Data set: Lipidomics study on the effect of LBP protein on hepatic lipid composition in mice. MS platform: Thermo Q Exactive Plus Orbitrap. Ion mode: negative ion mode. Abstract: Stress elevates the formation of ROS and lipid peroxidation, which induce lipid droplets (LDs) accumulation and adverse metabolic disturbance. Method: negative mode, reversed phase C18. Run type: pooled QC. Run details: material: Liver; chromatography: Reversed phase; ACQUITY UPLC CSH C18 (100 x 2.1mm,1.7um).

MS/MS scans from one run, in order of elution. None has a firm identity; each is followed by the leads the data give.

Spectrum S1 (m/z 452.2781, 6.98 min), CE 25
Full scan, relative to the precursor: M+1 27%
strong (>30%): 255.2327 [C16H31O2-] 452.2795 [C21H43NO7P- precursor]
medium (5-30%): 196.0381 [C5H11NO5P-] 228.3078
weak (<5%): 228.3284 236.5039
Result: Likely the lipid LPE 16:0 (C21H44NO7P, [M-H]-). Confidence 0.83.

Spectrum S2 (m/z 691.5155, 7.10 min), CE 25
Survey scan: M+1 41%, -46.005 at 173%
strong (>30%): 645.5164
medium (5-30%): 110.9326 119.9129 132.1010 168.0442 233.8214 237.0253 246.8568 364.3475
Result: Best ion formula, uncertain: C41H71O8-. This scan alone may not settle the call.

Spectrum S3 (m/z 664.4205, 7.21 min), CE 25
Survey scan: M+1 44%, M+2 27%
strong (>30%): 125.0960 201.1126 [C10H17O4-] 255.2326 [C16H31O2-] 664.4143 [C33H63NO10P- precursor]
medium (5-30%): 187.0965 [C9H15O4-] 301.2224 480.3080 [C23H47NO7P-] 534.5629 605.3464 [C30H54O10P-]
weak (<5%): 107.9871 133.1164 168.0422 [C4H11NO4P-]
Result: Likely formula C33H64NO10P ([M-H]-, ion C33H63NO10P-). Class: Glycerophospholipids. Confidence 0.99.

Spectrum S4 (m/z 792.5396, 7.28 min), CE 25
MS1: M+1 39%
strong (>30%): 255.2320 [C16H31O2-] 269.2122 [C16H29O3-] 732.5201
medium (5-30%): 88.0638 165.0361 198.1403 [C15H18-•] 240.9293 461.0041 480.3074 [C27H44O7-•]
Result: Tentatively the lipid PC 32:1;O (C40H78NO9P, [M+HCOO]-). Confidence 0.91.

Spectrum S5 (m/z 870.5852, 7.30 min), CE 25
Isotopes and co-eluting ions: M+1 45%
strong (>30%): 283.2633 [C18H35O2-] 319.2271 [C20H31O3-] 810.5648 [C45H81NO9P-]
medium (5-30%): 112.9558 121.0797 125.9105 168.0430 [C4H11NO4P-] 179.1059 237.8554 298.9593 301.2078 303.2328 [C20H31O2-] 388.8649 404.1759 561.1899 563.2078 699.9360 768.3954
Result: Likely the lipid PC 38:4;O (C46H84NO9P, [M+HCOO]-). This scan alone may not settle the call. Confidence 0.86.

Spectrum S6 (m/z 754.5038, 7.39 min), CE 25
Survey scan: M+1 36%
strong (>30%): 271.2275 [C16H31O3-] 303.2326 [C20H31O2-] 754.5058 [C41H73NO9P- precursor]
medium (5-30%): 110.9293 255.2330 [C16H31O2-] 319.2245 532.7829 690.2032
Result: Likely formula C41H74NO9P ([M-H]-, ion C41H73NO9P-). Class: Glycerophospholipids. Confidence 0.70.

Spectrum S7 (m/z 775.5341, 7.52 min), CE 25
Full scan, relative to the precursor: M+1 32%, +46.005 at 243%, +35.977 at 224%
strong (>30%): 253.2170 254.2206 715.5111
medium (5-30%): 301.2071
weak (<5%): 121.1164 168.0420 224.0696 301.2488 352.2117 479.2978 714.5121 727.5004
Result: Composition C41H77NO10P-; not identified further. What was isolated is the M+1 isotope of that ion.

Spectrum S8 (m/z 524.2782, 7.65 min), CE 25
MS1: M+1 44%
strong (>30%): 283.2431 [C21H31-] 327.2331 [C22H31O2-]
medium (5-30%): 119.9592 280.7442 459.5595 524.2809 [C27H43NO7P- precursor]
Result: Tentatively the lipid LPE 22:6 (C27H44NO7P, [M-H]-). Confidence 0.64.

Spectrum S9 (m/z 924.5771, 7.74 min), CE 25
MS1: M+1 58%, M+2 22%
strong (>30%): 283.2412 327.2321 [C22H31O2-] 329.2484 [C22H33O2-] 864.5613
medium (5-30%): 110.9386 118.9642 144.8993 152.9953 [C3H6O5P-] 168.0445 [C11H6NO-] 226.9185 285.0840 285.2599 301.2131 301.2464 379.4610 481.1550 554.3201 836.6998
Result: Tentatively the lipid PC 44:11 (C52H82NO8P, [M+HCOO]-). Confidence 0.51.

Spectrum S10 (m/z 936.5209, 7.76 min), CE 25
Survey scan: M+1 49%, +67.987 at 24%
strong (>30%): 112.9846
medium (5-30%): 180.9721 [CH4F2O6P-] 277.1231 [C19H17O2-] 301.2224 622.8588
weak (<5%): 159.9279 168.0545
Result: Best ion formula, uncertain: C47H78F3NO12P-. Another ion of the same compound would help confirm this. Confidence 0.66.

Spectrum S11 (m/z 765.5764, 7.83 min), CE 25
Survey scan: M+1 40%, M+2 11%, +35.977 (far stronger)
strong (>30%): 255.2329 [C16H31O2-] 301.2184 302.2206 705.5560 [C38H78N2O7P-]
medium (5-30%): 78.9578 168.0427 [C4H11NO4P-] 253.2171 [C16H29O2-] 256.2362 257.2267 [C19H29-] 258.2312 327.2335 [C22H31O2-] 480.3115 481.3146
weak (<5%): 75.0077 85.0576 203.1783 224.0695 279.2331 303.2317 304.2361 328.2362
Result: Likely the lipid SM 34:0;O3 (C39H81N2O7P, [M+HCOO]-). Confidence 0.90.

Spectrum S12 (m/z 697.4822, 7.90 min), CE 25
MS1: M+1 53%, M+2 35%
strong (>30%): 253.2174 [C16H29O2-] 279.2328 [C18H31O2-]
medium (5-30%): 435.2561 697.4814 [C39H70O8P- precursor]
weak (<5%): 78.9572
Result: Likely formula C39H71O8P ([M-H]-, ion C39H70O8P-). Confidence 0.75.

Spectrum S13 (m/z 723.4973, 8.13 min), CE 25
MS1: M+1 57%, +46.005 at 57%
strong (>30%): 279.2328 [C18H31O2-]
medium (5-30%): 171.1019 [C9H15O3-] 723.4986 [C41H72O8P- precursor]
weak (<5%): 82.1156 126.0349 130.8405 147.9551 268.9321 279.1982 320.2445 375.8763 461.2668 663.4470 719.2481
Result: Best ion formula, uncertain: C41H72O8P-. Another ion of the same compound would help confirm this. Confidence 0.90.

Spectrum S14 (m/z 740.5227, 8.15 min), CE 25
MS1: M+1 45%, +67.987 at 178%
strong (>30%): 255.2328 [C16H31O2-] 277.2172 [C18H29O2-]
medium (5-30%): 279.2328 [C18H31O2-] 303.2323 [C20H31O2-] 480.3102 [C23H47NO7P-] 740.5261 [C41H75NO8P- precursor]
weak (<5%): 168.0421 224.0691 253.2173 288.2924
Result: Likely formula C41H76NO8P ([M-H]-, ion C41H75NO8P-). Confidence 0.91.
Structure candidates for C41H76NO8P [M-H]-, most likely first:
  CCC=CCC=CCC=CCCCCCCCC(=O)OCC(COP(=O)(O)OCCN(C)C)OC(=O)CCCCCCCCCCCCCCC, p=0.19
  CCC=CCC=CCC=CCCCCCCCC(=O)OC(COC(=O)CCCCCCCCCCCCCCC)COP(=O)(O)OCCN(C)C, p=0.18
  other, p=0.63

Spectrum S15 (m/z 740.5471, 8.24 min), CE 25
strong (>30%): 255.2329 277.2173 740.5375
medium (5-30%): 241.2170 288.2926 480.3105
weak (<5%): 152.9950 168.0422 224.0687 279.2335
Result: Ranked ion formulas (unconfirmed): C45H74NO7- (76% of fragment height); C38H79NO10P- (79% of fragment height). Top candidate: [M-H]- of C45H75NO7. Under C45H74NO7-: peaks explained: 480.3105 C30H42NO4-, 277.2173 C18H29O2-, 255.2329 C16H31O2-, 241.2170 C15H29O2-.

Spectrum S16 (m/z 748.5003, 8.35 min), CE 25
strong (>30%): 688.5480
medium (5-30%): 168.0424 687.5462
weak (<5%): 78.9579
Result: Best ion formula, uncertain: C43H72O8P-. What was isolated is the M+1 isotope of that ion. The spectrum may be mixed.
